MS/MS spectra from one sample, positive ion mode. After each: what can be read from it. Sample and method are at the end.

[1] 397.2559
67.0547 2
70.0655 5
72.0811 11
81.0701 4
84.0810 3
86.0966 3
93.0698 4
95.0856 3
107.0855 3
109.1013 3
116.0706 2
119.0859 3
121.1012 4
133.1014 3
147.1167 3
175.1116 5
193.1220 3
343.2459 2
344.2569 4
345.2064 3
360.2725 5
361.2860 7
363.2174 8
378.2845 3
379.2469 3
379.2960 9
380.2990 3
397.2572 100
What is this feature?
Neutral losses: H2O to 379.2469. Fragments with one fitting formula: 147.1167 C11H15+, 119.0859 C9H11+, 116.0706 C5H10NO2+, 109.1013 C8H13+, 107.0855 C8H11+, 95.0856 C7H11+, 93.0698 C7H9+, 86.0966 C5H12N+, 84.0810 C5H10N+, 81.0701 C6H9+, 72.0811 C4H10N+, 70.0655 C4H8N+, 67.0547 C5H7+. Often a marker: 86.0966 (leucine or isoleucine immonium), 84.0810 (lysine or pipecolate immonium), 70.0655 (proline immonium); isomers are possible. No confident formula. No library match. RT 186 s.

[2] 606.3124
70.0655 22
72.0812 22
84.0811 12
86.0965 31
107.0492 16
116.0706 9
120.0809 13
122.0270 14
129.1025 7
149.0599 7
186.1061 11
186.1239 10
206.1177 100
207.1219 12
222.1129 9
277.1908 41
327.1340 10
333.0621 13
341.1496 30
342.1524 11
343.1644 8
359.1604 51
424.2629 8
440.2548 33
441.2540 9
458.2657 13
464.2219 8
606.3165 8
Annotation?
Fragments with one fitting formula: 129.1025 C6H13N2O+, 120.0809 C8H10N+, 116.0706 C5H10NO2+, 86.0965 C5H12N+, 84.0811 C5H10N+, 72.0812 C4H10N+, 70.0655 C4H8N+. Often a marker: 86.0965 (leucine or isoleucine immonium), 70.0655 (proline immonium); isomers are possible. No confident formula. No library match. RT 187 s.

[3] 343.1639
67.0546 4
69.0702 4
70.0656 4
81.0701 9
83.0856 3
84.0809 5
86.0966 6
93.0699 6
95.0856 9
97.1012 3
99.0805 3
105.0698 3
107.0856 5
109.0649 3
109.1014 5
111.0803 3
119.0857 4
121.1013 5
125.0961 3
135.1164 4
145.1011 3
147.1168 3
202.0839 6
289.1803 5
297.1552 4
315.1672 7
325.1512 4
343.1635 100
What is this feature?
Likely formula C17H24N2O4 ([M+Na]+, ion C17H24N2NaO4+). This ion alone may not settle the call. RT 187 s.
Annotated peaks: 67.0546: C5H7+; 69.0702: C5H9+; 70.0656: C4H8N+; 81.0701: C6H9+; 83.0856: C6H11+; 84.0809: C5H10N+; 86.0966: C5H12N+; 93.0699: C7H9+; 95.0856: C7H11+; 97.1012: C7H13+; 99.0805: C6H11O+; 105.0698: C8H9+; 107.0856: C8H11+; 109.0649: C7H9O+; 109.1014: C8H13+; 111.0803: C7H11O+; 119.0857: C9H11+; 125.0961: C8H13O+; 135.1164: C10H15+; 145.1011: C11H13+ loss of C6H11N2NaO4; 147.1168: C11H15+ loss of C6H9N2NaO4; 202.0839: C10H13NNaO2+ loss of C7H11NO2; 315.1672: C16H24N2NaO3+ loss of CO; 325.1512: C17H22N2NaO3+ loss of H2O; 343.1635: C17H24N2NaO4+ (precursor)

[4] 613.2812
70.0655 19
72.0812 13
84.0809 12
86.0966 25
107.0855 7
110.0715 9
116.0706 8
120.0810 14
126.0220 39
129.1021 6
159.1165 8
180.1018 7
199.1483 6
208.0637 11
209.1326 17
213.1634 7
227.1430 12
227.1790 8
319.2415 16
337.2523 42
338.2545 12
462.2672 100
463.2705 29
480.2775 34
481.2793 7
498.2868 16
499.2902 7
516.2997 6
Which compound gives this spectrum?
[M+NH4]+ of C26H45NO10S2; a weak lead is 3-Sulfocholyltaurine, CC(CCC(=O)NCCS(=O)(=O)O)C1CCC2C3C(O)CC4CC(OS(=O)(=O)O)CCC4(C)C3CC(O)C12C or something close to it. Class: Steroids and steroid derivatives. RT 187 s.
Chance of each structure for C26H45NO10S2 [M+NH4]+: 3-Sulfocholyltaurine, CC(CCC(=O)NCCS(=O)(=O)O)C1CCC2C3C(O)CC4CC(OS(=O)(=O)O)CCC4(C)C3CC(O)C12C, p=0.28; CC(CCC(=O)NCCS(=O)(=O)O)C1CCC2C3C(OS(=O)(=O)O)CC4CC(O)CCC4(C)C3CC(O)C12C, p=0.14; CC(CCC(=O)NCCS(=O)(=O)O)C1CCC2C3C(O)CC4CC(O)CCC4(C)C3CC(OS(=O)(=O)O)C12C (in silico), p=0.03; other, p=0.55
Annotated peaks: 70.0655: C4H8N+; 72.0812: C4H10N+; 84.0809: C5H10N+; 86.0966: C5H12N+; 107.0855: C8H11+; 116.0706: C5H10NO2+; 120.0810: C8H10N+; 126.0220: C2H8NO3S+; 129.1021: C6H13N2O+; 159.1165: C12H15+; 180.1018: C10H14NO2+; 199.1483: C15H19+; 208.0637: C7H14NO4S+; 213.1634: C16H21+; 227.1430: C16H19O+; 227.1790: C17H23+; 462.2672: C22H40NO9+ loss of C4H9NOS2; 516.2997: C26H46NO7S+ loss of H3NO3S

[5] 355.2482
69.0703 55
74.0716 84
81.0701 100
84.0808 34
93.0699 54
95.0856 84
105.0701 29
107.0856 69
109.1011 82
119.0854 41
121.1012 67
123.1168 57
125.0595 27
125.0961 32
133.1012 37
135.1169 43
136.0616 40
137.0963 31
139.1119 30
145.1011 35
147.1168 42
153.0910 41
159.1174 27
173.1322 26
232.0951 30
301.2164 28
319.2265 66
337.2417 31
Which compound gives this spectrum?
Neutral losses: 2 H2O to 319.2265, 3 H2O to 301.2164. Fragments with one fitting formula: 147.1168 C11H15+, 145.1011 C11H13+, 139.1119 C9H15O+, 137.0963 C9H13O+, 135.1169 C10H15+, 123.1168 C9H15+, 119.0854 C9H11+, 109.1011 C8H13+, 107.0856 C8H11+, 105.0701 C8H9+, 95.0856 C7H11+, 93.0699 C7H9+, 84.0808 C5H10N+, 81.0701 C6H9+, 74.0716 C2H8N3+, 69.0703 C5H9+. Often a marker: 84.0808 (lysine or pipecolate immonium); isomers are possible. No confident formula. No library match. RT 188 s.

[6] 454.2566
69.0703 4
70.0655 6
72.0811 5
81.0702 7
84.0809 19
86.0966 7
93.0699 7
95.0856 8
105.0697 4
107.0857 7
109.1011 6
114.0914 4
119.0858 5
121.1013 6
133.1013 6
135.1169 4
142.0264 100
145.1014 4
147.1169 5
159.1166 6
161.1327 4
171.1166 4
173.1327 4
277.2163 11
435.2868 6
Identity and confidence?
Fragments with one fitting formula: 159.1166 C12H15+, 147.1169 C11H15+, 109.1011 C8H13+, 107.0857 C8H11+, 95.0856 C7H11+, 93.0699 C7H9+, 86.0966 C5H12N+, 84.0809 C5H10N+, 81.0702 C6H9+, 70.0655 C4H8N+. Often a marker: 84.0809 (lysine or pipecolate immonium); isomers are possible. Ranked ion formulas (unconfirmed): C20H41NO8P+ 0.20. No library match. RT 189 s.

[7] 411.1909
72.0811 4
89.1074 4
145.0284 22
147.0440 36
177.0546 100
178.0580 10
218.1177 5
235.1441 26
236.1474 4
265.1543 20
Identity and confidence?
Likely COc1cc(C=CC(=O)NCCCCNC(=O)C=Cc2ccc(O)cc2)ccc1O (C23H26N2O5, [M+H]+). Class: Cinnamic acids and derivatives. RT 189 s.
Chance of each structure for C23H26N2O5 [M+H]+: COc1cc(C=CC(=O)NCCCCNC(=O)C=Cc2ccc(O)cc2)ccc1O, p=0.72; Coumaroyl feruloylputrescine, COc1cc(C=CC(=O)N(CCCCN)C(=O)C=Cc2ccc(O)cc2)ccc1O, p=0.04; other, p=0.24
Annotated peaks: 72.0811: C4H10N+; 89.1074: C4H13N2+; 145.0284: C9H5O2+; 147.0440: C9H7O2+ coumaroyl acylium; 177.0546: C10H9O3+ feruloyl acylium; 218.1177: C13H16NO2+ (*CCCCNC(=O)C=Cc1ccc(O)cc1); 235.1441: C13H19N2O2+ (*NCCCCNC(=O)C=Cc1ccc(O)cc1); 265.1543: C14H21N2O3+ loss of C9H6O2

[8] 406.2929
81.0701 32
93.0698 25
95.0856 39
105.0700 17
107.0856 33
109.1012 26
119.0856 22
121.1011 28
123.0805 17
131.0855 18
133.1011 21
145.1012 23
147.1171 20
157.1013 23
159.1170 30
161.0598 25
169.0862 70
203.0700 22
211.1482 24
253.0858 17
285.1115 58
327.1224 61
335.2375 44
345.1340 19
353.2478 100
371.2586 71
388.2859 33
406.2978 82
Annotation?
Best ion formula, uncertain: C24H40NO4+. Class: Steroids and steroid derivatives. RT 189 s.
Annotated peaks: 81.0701: C6H9+; 93.0698: C7H9+; 95.0856: C7H11+; 105.0700: C8H9+; 107.0856: C8H11+; 109.1012: C8H13+; 119.0856: C9H11+; 123.0805: C8H11O+; 131.0855: C10H11+; 145.1012: C11H13+; 147.1171: C11H15+; 157.1013: C12H13+; 159.1170: C12H15+; 161.0598: C10H9O2+; 169.0862: C9H13O3+; 203.0700: C12H11O3+; 211.1482: C16H19+ loss of C8H21NO4; 335.2375: C24H31O+ loss of H9NO3; 353.2478: C24H33O2+ loss of 2 H2O + NH3; 371.2586: C24H35O3+ loss of H2O + NH3; 388.2859: C24H38NO3+ loss of H2O; 406.2978: C24H40NO4+ (precursor)

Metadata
Organism or sample type: Mus musculus
Mass spectrometer: Q Exactive
Preparation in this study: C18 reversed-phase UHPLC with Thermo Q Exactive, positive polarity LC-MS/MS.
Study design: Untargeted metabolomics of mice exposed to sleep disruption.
Treatment: sleep disruption (group not specified)
Method: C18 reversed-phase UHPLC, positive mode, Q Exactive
Strain: C57BL/6N
Data set: ONR MouseStudy
Accession: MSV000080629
